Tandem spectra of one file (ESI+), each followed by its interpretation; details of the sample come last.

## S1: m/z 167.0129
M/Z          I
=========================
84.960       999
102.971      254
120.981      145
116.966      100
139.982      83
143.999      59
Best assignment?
Reads as inorganic or metal-containing ion. (p = 0.80). Observed at 167 s.

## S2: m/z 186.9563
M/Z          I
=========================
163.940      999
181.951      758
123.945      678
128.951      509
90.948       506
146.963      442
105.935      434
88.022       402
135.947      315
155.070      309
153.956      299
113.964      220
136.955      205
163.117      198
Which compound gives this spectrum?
Reads as inorganic or metal-containing ion. (p = 0.80). Observed at 167 s.

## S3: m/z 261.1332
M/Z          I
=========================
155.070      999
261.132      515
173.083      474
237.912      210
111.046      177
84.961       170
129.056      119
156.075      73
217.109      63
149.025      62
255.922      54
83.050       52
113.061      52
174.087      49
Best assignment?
Likely magnesium adduct ion: MgC12H19N3O2+. (p = 0.65). Observed at 168 s.

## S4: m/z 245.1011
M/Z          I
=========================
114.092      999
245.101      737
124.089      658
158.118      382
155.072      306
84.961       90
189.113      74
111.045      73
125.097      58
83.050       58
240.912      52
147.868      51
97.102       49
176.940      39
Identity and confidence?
Small ions: 83.050 C5H7O+. Observed at 169 s.

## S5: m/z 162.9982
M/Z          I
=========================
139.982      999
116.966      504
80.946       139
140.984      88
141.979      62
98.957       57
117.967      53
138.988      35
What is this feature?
Reads as inorganic or metal-containing ion. (p = 0.80). Observed at 169 s.

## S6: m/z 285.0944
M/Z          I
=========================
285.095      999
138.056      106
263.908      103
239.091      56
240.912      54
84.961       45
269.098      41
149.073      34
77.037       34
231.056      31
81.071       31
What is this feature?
Composition C11H18NaO7+; not identified further. This ion alone may not settle the call. Observed at 169 s.

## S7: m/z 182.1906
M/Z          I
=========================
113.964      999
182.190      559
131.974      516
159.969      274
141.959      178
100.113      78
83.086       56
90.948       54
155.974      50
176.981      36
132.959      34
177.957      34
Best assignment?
Composition C12H24N+; not identified further. Some main peaks are unassigned, so the spectrum may be mixed. Observed at 170 s.

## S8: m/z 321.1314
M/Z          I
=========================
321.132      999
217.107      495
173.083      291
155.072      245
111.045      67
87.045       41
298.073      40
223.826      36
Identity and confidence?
Small ions: 111.045 C6H7O2+, 87.045 C4H7O2+. Observed at 170 s.

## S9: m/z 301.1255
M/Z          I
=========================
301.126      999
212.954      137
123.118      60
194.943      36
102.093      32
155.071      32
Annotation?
Small ions: 123.118 C9H15+. Observed at 171 s.

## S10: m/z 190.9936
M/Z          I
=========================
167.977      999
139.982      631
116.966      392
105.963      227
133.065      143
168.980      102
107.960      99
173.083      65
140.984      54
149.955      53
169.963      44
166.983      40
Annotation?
Reads as inorganic or metal-containing ion. (p = 0.80). Observed at 171 s.

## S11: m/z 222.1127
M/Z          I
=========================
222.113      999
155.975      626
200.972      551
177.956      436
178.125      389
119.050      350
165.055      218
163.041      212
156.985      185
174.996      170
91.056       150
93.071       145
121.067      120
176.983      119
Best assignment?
Composition C12H16NO3+; not identified further. Some main peaks are unassigned, so the spectrum may be mixed. Observed at 172 s.

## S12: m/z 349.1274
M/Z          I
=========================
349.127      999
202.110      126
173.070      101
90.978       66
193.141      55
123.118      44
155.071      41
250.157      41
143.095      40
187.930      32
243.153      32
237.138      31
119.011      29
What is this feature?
Small ions: 155.071 C8H11O3+, 123.118 C9H15+. Observed at 172 s.

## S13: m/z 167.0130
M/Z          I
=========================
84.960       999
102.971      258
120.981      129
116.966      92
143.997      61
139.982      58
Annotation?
Reads as inorganic or metal-containing ion. (p = 0.80). Observed at 173 s.

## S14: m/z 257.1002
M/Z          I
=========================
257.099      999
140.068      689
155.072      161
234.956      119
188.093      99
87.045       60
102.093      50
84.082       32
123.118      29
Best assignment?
Composition C10H18NaO6+; not identified further. This ion alone may not settle the call. Observed at 174 s.

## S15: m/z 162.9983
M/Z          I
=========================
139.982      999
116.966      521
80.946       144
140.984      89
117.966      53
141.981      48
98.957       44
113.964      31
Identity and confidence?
Reads as inorganic or metal-containing ion. (p = 0.80). Observed at 175 s.

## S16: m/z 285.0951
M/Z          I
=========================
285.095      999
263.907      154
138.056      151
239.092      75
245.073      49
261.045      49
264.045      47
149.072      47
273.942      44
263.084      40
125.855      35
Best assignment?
Composition C11H18NaO7+; not identified further. This ion alone may not settle the call. Observed at 175 s.

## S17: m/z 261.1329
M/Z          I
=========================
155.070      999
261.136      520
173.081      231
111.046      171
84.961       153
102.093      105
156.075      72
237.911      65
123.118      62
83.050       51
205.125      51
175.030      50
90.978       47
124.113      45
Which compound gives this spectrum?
Likely magnesium adduct ion: MgC12H19N3O2+. (p = 0.65). Observed at 175 s.

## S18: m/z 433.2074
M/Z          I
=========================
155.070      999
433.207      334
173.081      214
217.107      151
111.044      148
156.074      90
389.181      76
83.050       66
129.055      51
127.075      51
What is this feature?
[M+H]+ of C20H32O10; best candidate, uncertain: 1,4,7,14,17,20-hexaoxacyclohexacosane-8,13,21,26-tetrone, O=C1CCCCC(=O)OCCOCCOC(=O)CCCCC(=O)OCCOCCO1. (p = 0.67). Observed at 176 s.
Peak formulas, by exact mass: 83.050 = C5H7O+; 111.044 = C6H7O2+; 127.075 = C7H11O2+; 129.055 = C6H9O3+; 155.070 = C8H11O3+; 173.081 = C8H13O4+; 217.107 = C10H17O5+; 389.181 = C18H29O9+ (loss of C2H4O); 433.207 = C20H33O10+ (precursor)
Ranked candidates for C20H32O10 [M+H]+: 0.67 1,4,7,14,17,20-hexaoxacyclohexacosane-8,13,21,26-tetrone, O=C1CCCCC(=O)OCCOCCOC(=O)CCCCC(=O)OCCOCCO1; 0.33 not listed

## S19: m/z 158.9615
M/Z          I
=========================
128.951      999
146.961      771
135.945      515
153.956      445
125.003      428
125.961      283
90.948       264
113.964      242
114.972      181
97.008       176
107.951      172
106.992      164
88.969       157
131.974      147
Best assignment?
Reads as inorganic or metal-containing ion. (p = 0.80). Observed at 177 s.

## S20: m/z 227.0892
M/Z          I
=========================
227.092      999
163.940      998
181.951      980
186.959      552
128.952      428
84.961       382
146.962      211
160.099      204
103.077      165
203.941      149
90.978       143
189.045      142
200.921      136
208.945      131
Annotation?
Reads as inorganic or metal-containing ion. (p = 0.80). Observed at 177 s.

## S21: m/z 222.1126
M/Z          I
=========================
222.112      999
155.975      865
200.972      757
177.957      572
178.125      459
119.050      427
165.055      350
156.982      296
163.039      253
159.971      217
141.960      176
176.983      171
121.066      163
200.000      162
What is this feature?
Composition C12H16NO3+; not identified further. Some main peaks are unassigned, so the spectrum may be mixed. Observed at 178 s.

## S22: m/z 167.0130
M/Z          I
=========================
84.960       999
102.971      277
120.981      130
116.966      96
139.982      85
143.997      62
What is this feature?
Reads as inorganic or metal-containing ion. (p = 0.80). Observed at 178 s.

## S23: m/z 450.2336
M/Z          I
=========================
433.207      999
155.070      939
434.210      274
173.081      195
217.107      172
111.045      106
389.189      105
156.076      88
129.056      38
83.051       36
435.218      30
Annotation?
[M+NH4]+ of C20H32O10, probably 1,4,7,14,17,20-hexaoxacyclohexacosane-8,13,21,26-tetrone, O=C1CCCCC(=O)OCCOCCOC(=O)CCCCC(=O)OCCOCCO1. Class: Carboxylic acids and derivatives. (p = 0.73). Observed at 179 s.
Peak formulas, by exact mass: 111.045 = C6H7O2+; 155.070 = C8H11O3+; 173.081 = C8H13O4+; 217.107 = C10H17O5+; 433.207 = C20H33O10+ (loss of NH3)
Ranked candidates for C20H32O10 [M+NH4]+: 0.73 1,4,7,14,17,20-hexaoxacyclohexacosane-8,13,21,26-tetrone, O=C1CCCCC(=O)OCCOCCOC(=O)CCCCC(=O)OCCOCCO1; 0.27 not listed

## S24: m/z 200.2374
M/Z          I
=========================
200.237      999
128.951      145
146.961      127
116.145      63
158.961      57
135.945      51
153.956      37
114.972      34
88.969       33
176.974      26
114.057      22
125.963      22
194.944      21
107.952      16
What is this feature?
Best ion formula, uncertain: C13H30N+. Observed at 180 s.

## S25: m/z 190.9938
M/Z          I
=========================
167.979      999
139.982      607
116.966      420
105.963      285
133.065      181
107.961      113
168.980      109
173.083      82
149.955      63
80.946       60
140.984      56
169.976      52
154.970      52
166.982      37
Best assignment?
Reads as inorganic or metal-containing ion. (p = 0.80). Observed at 180 s.

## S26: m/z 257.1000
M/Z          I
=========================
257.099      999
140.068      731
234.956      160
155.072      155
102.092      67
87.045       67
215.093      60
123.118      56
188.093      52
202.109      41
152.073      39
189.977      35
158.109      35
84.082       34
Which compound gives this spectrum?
Composition C10H18NaO6+; not identified further. This ion alone may not settle the call. Some main peaks are unassigned, so the spectrum may be mixed. Observed at 180 s.

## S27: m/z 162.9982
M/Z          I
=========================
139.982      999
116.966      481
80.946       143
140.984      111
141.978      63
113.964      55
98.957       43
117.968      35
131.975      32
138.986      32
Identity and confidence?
Reads as inorganic or metal-containing ion. (p = 0.80). Observed at 181 s.

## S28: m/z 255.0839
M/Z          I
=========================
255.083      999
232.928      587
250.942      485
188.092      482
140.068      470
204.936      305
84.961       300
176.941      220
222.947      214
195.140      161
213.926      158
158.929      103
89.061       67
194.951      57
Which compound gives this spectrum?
Small ions: 89.061 C4H9O2+. Observed at 181 s.

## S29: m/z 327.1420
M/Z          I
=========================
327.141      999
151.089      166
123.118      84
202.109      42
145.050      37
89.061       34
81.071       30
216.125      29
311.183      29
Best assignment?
Composition C14H24NaO7+; not identified further. This ion alone may not settle the call. Observed at 181 s.

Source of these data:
Source: Homo sapiens
MS platform: Q Exactive
Preparation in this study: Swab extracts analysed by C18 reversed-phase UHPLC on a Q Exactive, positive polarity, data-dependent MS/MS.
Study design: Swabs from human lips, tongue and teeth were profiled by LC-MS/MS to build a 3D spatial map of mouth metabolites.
Material: mouth swab
Method: C18 RP-UHPLC, Q Exactive, positive mode
Title: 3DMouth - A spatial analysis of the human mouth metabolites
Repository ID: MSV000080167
